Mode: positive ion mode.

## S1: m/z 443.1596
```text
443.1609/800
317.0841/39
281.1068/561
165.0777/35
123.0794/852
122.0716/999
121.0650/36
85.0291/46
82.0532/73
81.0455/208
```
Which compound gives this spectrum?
Ion formula probably C18H27N4O7S+. CE 27.5.
Peaks:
m/z 81.0455 C4H5N2+
m/z 85.0291 C4H5O2+
m/z 122.0716 C6H8N3+
m/z 123.0794 C6H9N3+•
m/z 281.1068 C12H17N4O2S+
m/z 443.1609 C18H27N4O7S+ (precursor)
Chance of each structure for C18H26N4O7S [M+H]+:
Cc1ncc(Cn2c(C)c(CCOC3OC(CO)C(O)C(O)C3O)sc2=O)c(N)n1 (in silico), p=0.17
none of these, p=0.83

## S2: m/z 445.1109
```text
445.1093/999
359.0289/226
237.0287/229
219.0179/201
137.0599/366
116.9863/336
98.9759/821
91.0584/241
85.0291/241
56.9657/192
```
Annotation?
Small ions: 85.0291 C4H5O2+. No formula scored well. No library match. CE 27.5.

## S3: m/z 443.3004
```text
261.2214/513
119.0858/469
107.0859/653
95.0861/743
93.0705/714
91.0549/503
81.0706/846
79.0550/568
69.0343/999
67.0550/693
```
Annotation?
Tentatively the lipid FA 18:3 ester of mannitol (C24H42O7, [M+H]+). CE 27.5.
Peaks:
m/z 67.0550 C5H7+
m/z 69.0343 C4H5O+
m/z 79.0550 C6H7+
m/z 81.0706 C6H9+
m/z 91.0549 C7H7+
m/z 93.0705 C7H9+
m/z 95.0861 C7H11+
m/z 107.0859 C8H11+
m/z 119.0858 C9H11+
m/z 261.2214 C18H29O+

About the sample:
Organism listed for the study: Osmanthus fragrans
MS platform: Q Exactive
Data set: Reference metabolome of Osmanthus fragrans, several tissues, redundant spectra removed
